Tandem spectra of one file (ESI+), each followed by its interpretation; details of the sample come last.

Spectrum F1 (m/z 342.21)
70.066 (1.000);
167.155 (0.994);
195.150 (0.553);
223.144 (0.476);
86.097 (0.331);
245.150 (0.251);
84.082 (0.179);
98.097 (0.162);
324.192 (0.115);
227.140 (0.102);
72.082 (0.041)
By mass alone: 98.097 C6H12N+, 86.097 C5H12N+, 84.082 C5H10N+, 70.066 C4H8N+. Possible markers: 86.097 (leucine or isoleucine immonium), 84.082 (lysine or pipecolate immonium), 70.066 (proline immonium). No confident formula. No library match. RT 8.3 min.

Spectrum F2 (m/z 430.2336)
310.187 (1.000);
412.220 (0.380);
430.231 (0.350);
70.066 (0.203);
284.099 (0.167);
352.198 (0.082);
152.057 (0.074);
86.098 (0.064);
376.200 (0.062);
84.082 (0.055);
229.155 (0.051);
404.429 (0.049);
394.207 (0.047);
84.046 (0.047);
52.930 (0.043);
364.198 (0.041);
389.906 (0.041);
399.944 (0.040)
By mass alone: 86.098 C5H12N+, 84.082 C5H10N+, 70.066 C4H8N+. Possible markers: 70.066 (proline immonium). No confident formula. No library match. RT 8.3 min.

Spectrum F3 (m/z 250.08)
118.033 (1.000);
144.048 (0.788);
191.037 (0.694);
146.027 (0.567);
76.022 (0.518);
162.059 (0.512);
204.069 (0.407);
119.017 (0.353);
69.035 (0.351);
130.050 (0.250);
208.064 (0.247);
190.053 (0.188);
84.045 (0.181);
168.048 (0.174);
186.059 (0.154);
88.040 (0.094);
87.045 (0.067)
By mass alone: 88.040 C3H6NO2+, 87.045 C4H7O2+, 84.045 C4H6NO+. Possible markers: 84.045 (glutamate or glutamine fragment). No confident formula. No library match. RT 8.3 min.

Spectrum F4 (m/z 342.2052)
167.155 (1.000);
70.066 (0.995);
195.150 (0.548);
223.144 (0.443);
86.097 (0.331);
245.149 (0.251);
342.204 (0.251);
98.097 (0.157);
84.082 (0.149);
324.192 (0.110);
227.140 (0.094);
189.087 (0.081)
By mass alone: 98.097 C6H12N+, 86.097 C5H12N+, 84.082 C5H10N+, 70.066 C4H8N+. Possible markers: 86.097 (leucine or isoleucine immonium), 70.066 (proline immonium). No confident formula. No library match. RT 8.3 min.

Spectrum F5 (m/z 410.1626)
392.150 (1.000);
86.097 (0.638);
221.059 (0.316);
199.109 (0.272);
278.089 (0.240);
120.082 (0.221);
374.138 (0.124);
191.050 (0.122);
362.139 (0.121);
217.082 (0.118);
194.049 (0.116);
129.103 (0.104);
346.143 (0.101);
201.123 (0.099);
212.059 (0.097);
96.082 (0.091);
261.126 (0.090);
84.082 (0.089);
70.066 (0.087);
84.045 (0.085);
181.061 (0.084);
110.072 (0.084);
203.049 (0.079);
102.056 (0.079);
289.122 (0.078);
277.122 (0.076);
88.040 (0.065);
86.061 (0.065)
By mass alone: 120.082 C8H10N+, 102.056 C4H8NO2+, 96.082 C6H10N+, 88.040 C3H6NO2+, 86.097 C5H12N+, 86.061 C4H8NO+, 84.082 C5H10N+, 84.045 C4H6NO+, 70.066 C4H8N+. Possible markers: 120.082 (phenylalanine immonium), 86.097 (leucine or isoleucine immonium). No confident formula. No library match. RT 8.4 min.

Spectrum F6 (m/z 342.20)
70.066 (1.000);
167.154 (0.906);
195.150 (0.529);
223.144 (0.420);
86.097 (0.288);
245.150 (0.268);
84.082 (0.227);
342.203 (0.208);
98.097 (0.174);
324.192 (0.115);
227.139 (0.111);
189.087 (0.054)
By mass alone: 98.097 C6H12N+, 86.097 C5H12N+, 84.082 C5H10N+, 70.066 C4H8N+. Possible markers: 86.097 (leucine or isoleucine immonium), 84.082 (lysine or pipecolate immonium), 70.066 (proline immonium). No confident formula. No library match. RT 8.4 min.

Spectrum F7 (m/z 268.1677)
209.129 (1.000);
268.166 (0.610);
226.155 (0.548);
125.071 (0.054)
No confident formula. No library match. RT 8.4 min.

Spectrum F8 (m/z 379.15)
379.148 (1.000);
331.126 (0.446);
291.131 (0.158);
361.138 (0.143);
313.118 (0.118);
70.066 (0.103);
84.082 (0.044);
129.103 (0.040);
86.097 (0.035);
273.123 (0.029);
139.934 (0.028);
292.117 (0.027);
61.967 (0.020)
By mass alone: 86.097 C5H12N+, 84.082 C5H10N+, 70.066 C4H8N+. Possible markers: 70.066 (proline immonium). No confident formula. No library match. RT 8.4 min.

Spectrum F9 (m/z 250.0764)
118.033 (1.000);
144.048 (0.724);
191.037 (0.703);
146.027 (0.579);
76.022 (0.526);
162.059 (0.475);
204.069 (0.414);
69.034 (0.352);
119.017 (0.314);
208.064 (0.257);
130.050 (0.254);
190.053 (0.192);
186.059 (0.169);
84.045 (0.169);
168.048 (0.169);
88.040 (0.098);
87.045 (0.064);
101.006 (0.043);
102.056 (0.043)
By mass alone: 88.040 C3H6NO2+, 87.045 C4H7O2+, 84.045 C4H6NO+. Possible markers: 84.045 (glutamate or glutamine fragment). No confident formula. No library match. RT 8.4 min.

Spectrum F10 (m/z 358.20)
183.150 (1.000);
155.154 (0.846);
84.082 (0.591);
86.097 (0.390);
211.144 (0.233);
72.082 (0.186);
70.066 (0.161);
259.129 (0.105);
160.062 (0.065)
By mass alone: 155.154 C9H19N2+, 86.097 C5H12N+, 84.082 C5H10N+, 72.082 C4H10N+, 70.066 C4H8N+. Possible markers: 86.097 (leucine or isoleucine immonium), 84.082 (lysine or pipecolate immonium), 70.066 (proline immonium). No confident formula. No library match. RT 8.4 min.

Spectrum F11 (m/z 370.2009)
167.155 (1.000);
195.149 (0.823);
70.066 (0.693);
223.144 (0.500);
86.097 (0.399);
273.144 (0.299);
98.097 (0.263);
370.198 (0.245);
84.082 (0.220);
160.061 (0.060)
By mass alone: 98.097 C6H12N+, 86.097 C5H12N+, 84.082 C5H10N+, 70.066 C4H8N+. Possible markers: 86.097 (leucine or isoleucine immonium), 84.082 (lysine or pipecolate immonium), 70.066 (proline immonium). No confident formula. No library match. RT 8.5 min.

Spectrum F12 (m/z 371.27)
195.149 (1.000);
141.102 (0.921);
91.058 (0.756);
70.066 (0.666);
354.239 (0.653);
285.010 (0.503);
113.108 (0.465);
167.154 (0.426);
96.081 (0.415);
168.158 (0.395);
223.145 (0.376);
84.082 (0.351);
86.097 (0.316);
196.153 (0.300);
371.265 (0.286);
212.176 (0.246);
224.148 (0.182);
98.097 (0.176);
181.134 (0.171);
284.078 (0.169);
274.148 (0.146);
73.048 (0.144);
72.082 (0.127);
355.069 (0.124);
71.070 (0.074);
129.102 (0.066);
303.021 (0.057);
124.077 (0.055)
By mass alone: 113.108 C6H13N2+, 98.097 C6H12N+, 86.097 C5H12N+, 84.082 C5H10N+, 72.082 C4H10N+, 70.066 C4H8N+. Possible markers: 86.097 (leucine or isoleucine immonium), 84.082 (lysine or pipecolate immonium), 70.066 (proline immonium). No confident formula. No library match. RT 8.5 min.

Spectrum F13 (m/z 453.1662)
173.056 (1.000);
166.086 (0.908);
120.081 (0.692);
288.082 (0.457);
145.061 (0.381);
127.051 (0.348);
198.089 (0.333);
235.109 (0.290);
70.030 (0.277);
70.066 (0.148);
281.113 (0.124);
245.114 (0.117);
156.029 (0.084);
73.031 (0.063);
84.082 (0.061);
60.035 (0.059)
By mass alone: 84.082 C5H10N+, 70.066 C4H8N+, 70.030 C3H4NO+. No confident formula. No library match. RT 8.5 min.

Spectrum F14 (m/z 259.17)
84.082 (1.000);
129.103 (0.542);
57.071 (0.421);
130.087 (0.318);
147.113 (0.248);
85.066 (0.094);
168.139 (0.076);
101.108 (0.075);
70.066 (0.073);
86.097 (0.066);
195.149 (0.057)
By mass alone: 101.108 C5H13N2+, 86.097 C5H12N+, 84.082 C5H10N+, 70.066 C4H8N+, 57.071 C4H9+. Possible markers: 84.082 (lysine or pipecolate immonium). No confident formula. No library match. RT 8.5 min.

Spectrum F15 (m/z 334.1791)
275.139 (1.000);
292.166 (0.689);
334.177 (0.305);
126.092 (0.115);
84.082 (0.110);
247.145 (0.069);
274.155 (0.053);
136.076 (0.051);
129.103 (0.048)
By mass alone: 84.082 C5H10N+. No confident formula. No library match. RT 8.5 min.

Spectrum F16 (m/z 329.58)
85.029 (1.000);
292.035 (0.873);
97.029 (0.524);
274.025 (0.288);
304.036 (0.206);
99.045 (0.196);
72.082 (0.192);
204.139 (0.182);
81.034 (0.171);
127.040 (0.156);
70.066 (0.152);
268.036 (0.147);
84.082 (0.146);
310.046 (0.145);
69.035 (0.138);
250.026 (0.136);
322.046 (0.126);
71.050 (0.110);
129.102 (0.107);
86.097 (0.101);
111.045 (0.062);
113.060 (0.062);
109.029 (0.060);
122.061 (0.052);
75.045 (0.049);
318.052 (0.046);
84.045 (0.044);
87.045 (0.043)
By mass alone: 86.097 C5H12N+, 85.029 C4H5O2+, 84.082 C5H10N+, 72.082 C4H10N+, 70.066 C4H8N+. Possible markers: 70.066 (proline immonium). No confident formula. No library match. RT 8.5 min.

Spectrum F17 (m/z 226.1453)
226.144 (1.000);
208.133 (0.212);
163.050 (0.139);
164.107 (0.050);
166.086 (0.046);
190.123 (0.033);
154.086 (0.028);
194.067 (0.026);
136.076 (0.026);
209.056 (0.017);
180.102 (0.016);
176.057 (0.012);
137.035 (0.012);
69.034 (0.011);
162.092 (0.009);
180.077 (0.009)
No confident formula. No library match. RT 8.6 min.

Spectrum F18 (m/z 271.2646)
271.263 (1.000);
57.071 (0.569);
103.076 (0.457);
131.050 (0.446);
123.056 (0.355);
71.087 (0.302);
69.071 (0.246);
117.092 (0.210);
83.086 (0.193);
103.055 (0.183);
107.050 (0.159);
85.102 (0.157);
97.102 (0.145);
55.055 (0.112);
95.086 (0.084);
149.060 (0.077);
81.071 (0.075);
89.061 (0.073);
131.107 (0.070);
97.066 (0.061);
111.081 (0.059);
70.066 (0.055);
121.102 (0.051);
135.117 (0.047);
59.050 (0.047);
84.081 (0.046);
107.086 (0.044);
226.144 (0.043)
By mass alone: 97.102 C7H13+, 89.061 C4H9O2+, 85.102 C6H13+, 83.086 C6H11+, 71.087 C5H11+, 70.066 C4H8N+, 69.071 C5H9+, 59.050 C3H7O+, 57.071 C4H9+, 55.055 C4H7+. No confident formula. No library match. RT 8.6 min.

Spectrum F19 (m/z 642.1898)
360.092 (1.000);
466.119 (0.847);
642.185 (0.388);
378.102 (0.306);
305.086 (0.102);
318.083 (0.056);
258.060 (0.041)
No confident formula. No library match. RT 8.6 min.

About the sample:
Source: Streptomyces coelicolor
Instrument: Diones UltiMate 3000
Study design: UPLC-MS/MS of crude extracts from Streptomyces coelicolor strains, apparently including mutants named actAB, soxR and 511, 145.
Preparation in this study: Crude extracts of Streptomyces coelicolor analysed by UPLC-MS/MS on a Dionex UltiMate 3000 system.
Title: Streptomyces data August 2019
Keywords: Streptomyces
